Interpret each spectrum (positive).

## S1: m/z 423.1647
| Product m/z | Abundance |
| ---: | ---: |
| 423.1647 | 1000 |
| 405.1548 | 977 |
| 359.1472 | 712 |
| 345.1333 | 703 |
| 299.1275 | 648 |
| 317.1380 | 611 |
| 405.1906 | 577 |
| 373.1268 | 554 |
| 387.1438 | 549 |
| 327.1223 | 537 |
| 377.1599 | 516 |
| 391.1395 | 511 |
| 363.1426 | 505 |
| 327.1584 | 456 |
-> Likely formula C21H26O9 ([M+H]+, ion C21H27O9+). Estimated probability 0.85. Retention time: 856 s.
Peak formulas, by exact mass: 423.1647 C21H27O9+ (precursor); 405.1548 C21H25O8+; 391.1395 C20H23O8+; 387.1438 C21H23O7+; 377.1599 C20H25O7+; 345.1333 C19H21O6+; 327.1584 C20H23O4+; 327.1223 C19H19O5+; 317.1380 C18H21O5+; 299.1275 C18H19O4+

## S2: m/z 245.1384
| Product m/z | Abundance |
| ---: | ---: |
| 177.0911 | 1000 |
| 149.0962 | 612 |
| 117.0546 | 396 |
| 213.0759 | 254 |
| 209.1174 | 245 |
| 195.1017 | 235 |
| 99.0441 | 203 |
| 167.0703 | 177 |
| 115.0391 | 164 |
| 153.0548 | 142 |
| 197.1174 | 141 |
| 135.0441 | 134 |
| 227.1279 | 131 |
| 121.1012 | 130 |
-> Likely formula C12H20O5 ([M+H]+, ion C12H21O5+). Estimated probability 0.86. Retention time: 770 s.
Peak formulas, by exact mass: 227.1279 C12H19O4+; 209.1174 C12H17O3+; 197.1174 C11H17O3+; 195.1017 C11H15O3+; 177.0911 C11H13O2+; 167.0703 C9H11O3+; 149.0962 C10H13O+; 121.1012 C9H13+; 117.0546 C5H9O3+; 115.0391 C5H7O3+; 99.0441 C5H7O2+

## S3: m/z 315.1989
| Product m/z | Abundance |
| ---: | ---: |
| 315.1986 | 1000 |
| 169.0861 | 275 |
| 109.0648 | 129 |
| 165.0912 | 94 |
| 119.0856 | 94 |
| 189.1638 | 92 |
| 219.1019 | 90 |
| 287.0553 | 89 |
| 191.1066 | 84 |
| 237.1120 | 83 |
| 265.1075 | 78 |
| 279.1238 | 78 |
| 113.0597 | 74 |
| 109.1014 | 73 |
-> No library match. Tentative formulas, best first: C17H31O3S+ (score 0.08, explains 44%). By mass alone: 169.0861 C9H13O3+, 113.0597 C6H9O2+, 109.1014 C8H13+, 109.0648 C7H9O+. Retention time: 773 s.

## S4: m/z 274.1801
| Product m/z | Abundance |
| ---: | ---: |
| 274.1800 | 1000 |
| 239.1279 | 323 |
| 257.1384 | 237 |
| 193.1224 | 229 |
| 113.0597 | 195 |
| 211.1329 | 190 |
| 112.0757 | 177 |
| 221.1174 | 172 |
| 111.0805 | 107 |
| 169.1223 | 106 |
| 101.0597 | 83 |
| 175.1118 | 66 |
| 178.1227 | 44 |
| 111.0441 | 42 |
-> Best ion formula, uncertain: C17H24NO2+. Estimated probability 0.82. Retention time: 767 s.
Peak formulas, by exact mass: 274.1800 C17H24NO2+ (precursor); 193.1224 C12H17O2+; 178.1227 C11H16NO+; 175.1118 C12H15O+; 169.1223 C10H17O2+; 113.0597 C6H9O2+; 112.0757 C6H10NO+; 111.0805 C7H11O+; 111.0441 C6H7O2+; 101.0597 C5H9O2+

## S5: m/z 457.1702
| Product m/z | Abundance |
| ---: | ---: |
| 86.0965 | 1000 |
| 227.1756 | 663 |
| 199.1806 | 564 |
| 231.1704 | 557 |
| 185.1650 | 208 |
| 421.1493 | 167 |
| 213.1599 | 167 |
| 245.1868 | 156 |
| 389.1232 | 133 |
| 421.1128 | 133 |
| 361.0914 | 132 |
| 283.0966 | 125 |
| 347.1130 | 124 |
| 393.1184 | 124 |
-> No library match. Formula: undetermined. Losses from the precursor: 2 H2O to 421.1493. By mass alone: 86.0965 C5H12N+. Possible markers: 86.0965 (leucine or isoleucine immonium). Retention time: 751 s.

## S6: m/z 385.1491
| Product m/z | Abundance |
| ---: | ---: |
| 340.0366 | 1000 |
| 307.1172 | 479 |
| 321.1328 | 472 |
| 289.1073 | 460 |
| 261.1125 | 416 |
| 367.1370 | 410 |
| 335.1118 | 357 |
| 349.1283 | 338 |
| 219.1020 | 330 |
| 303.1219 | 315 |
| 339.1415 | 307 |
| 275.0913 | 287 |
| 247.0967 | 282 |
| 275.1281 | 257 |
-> Likely formula C18H24O9 ([M+H]+, ion C18H25O9+). Estimated probability 0.94. Retention time: 776 s.
Peak formulas, by exact mass: 349.1283 C18H21O7+; 335.1118 C17H19O7+; 321.1328 C17H21O6+; 307.1172 C16H19O6+; 303.1219 C17H19O5+; 289.1073 C16H17O5+; 275.1281 C16H19O4+; 275.0913 C15H15O5+; 261.1125 C15H17O4+; 247.0967 C14H15O4+; 219.1020 C13H15O3+

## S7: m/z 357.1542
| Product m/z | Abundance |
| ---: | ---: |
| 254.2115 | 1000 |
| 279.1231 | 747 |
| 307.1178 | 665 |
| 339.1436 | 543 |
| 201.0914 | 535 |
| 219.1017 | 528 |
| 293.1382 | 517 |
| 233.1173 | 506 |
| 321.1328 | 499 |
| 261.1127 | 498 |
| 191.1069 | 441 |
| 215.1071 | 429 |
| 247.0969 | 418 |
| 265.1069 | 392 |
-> Likely formula C17H24O8 ([M+H]+, ion C17H25O8+). Estimated probability 0.95. Retention time: 823 s.
Peak formulas, by exact mass: 339.1436 C17H23O7+; 321.1328 C17H21O6+; 307.1178 C16H19O6+; 293.1382 C16H21O5+; 279.1231 C15H19O5+; 265.1069 C14H17O5+; 261.1127 C15H17O4+; 247.0969 C14H15O4+; 233.1173 C14H17O3+; 219.1017 C13H15O3+; 215.1071 C14H15O2+; 191.1069 C12H15O2+

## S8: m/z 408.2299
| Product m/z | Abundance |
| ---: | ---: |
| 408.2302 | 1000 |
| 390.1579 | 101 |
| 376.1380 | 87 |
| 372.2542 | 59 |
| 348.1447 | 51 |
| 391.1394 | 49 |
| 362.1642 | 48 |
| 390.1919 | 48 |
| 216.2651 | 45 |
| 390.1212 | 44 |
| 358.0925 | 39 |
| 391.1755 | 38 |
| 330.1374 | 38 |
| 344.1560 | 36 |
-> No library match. Formula: undetermined. Losses from the precursor: HCl to 372.2542. Retention time: 836 s.

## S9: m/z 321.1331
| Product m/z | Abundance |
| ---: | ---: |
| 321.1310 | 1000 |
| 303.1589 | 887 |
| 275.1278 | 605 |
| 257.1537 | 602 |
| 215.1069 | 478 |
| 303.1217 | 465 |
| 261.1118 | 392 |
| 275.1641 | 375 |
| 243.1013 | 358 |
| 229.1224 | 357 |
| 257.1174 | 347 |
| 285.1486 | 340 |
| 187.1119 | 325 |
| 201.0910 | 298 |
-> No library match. Formula: undetermined. Losses from the precursor: H2O to 303.1217, CH2O2 to 275.1278, C2H4O2 to 261.1118, CH2O2 + H2O to 257.1174. Retention time: 858 s.

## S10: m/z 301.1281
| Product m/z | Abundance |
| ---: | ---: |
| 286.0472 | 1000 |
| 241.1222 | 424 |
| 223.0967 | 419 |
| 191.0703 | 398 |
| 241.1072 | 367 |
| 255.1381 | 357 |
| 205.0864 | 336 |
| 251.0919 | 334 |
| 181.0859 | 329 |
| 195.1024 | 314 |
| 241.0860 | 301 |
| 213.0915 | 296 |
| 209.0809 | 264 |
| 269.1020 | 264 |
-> Best ion formula, uncertain: C14H21O7+. This ion alone may not settle the call. Estimated probability 0.69. Retention time: 828 s.
Peak formulas, by exact mass: 269.1020 C13H17O6+; 251.0919 C13H15O5+; 241.1072 C12H17O5+; 223.0967 C12H15O4+; 209.0809 C11H13O4+; 205.0864 C12H13O3+; 195.1024 C11H15O3+; 191.0703 C11H11O3+; 181.0859 C10H13O3+

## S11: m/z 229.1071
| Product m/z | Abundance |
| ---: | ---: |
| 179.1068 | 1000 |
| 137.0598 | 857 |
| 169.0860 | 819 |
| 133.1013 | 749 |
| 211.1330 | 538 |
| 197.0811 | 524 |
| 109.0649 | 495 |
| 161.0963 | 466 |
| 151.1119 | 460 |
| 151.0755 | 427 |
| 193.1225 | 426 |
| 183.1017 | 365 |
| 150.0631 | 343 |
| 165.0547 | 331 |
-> Likely formula C11H16O5 ([M+H]+, ion C11H17O5+). Estimated probability 0.88. Retention time: 824 s.
Peak formulas, by exact mass: 197.0811 C10H13O4+; 183.1017 C10H15O3+; 169.0860 C9H13O3+; 165.0547 C9H9O3+; 151.1119 C10H15O+; 151.0755 C9H11O2+; 137.0598 C8H9O2+; 133.1013 C10H13+; 109.0649 C7H9O+

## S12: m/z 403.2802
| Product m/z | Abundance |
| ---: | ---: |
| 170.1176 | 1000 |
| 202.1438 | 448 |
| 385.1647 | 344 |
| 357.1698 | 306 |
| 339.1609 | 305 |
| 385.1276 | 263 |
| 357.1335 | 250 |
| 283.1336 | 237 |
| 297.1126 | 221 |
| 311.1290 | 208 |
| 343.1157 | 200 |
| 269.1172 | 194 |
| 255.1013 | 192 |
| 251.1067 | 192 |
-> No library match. Formula: undetermined. By mass alone: 170.1176 C9H16NO2+. Retention time: 812 s.

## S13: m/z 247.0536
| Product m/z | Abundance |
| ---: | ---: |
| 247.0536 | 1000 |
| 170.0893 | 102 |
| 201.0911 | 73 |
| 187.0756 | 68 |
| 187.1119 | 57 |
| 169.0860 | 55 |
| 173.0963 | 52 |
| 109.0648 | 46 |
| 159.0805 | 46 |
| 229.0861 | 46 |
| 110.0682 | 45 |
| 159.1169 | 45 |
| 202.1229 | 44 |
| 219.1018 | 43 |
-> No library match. Formula: undetermined. By mass alone: 109.0648 C7H9O+. Retention time: 776 s.

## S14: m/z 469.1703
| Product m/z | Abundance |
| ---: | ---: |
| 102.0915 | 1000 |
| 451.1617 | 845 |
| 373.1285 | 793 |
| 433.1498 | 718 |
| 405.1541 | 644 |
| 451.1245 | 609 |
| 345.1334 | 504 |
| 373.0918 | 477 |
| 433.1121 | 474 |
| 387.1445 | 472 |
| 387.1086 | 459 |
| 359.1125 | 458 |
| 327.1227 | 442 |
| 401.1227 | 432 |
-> Likely formula C22H28O11 ([M+H]+, ion C22H29O11+). Estimated probability 0.78. Retention time: 749 s.
Peak formulas, by exact mass: 433.1498 C22H25O9+; 405.1541 C21H25O8+; 401.1227 C21H21O8+; 387.1445 C21H23O7+; 387.1086 C20H19O8+; 373.1285 C20H21O7+; 373.0918 C19H17O8+; 359.1125 C19H19O7+; 345.1334 C19H21O6+; 327.1227 C19H19O5+

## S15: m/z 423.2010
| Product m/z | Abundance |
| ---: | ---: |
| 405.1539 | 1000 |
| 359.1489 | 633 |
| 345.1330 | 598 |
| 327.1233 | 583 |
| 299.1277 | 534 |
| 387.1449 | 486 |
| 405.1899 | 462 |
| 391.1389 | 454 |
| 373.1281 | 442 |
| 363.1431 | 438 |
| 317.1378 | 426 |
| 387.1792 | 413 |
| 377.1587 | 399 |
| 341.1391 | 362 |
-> Likely formula C22H30O8 ([M+H]+, ion C22H31O8+). Estimated probability 0.91. Retention time: 852 s.
Peak formulas, by exact mass: 405.1899 C22H29O7+; 377.1587 C20H25O7+; 363.1431 C19H23O7+; 359.1489 C20H23O6+; 345.1330 C19H21O6+; 341.1391 C20H21O5+; 327.1233 C19H19O5+; 317.1378 C18H21O5+

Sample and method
Source given for the study: environmental samples
Preparation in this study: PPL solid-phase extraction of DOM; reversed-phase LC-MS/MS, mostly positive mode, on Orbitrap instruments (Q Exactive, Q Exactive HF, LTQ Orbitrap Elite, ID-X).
Extract: PPL solid-phase extraction
Material: algae extract 5% in marine DOM
Method: laboratory 24
Study: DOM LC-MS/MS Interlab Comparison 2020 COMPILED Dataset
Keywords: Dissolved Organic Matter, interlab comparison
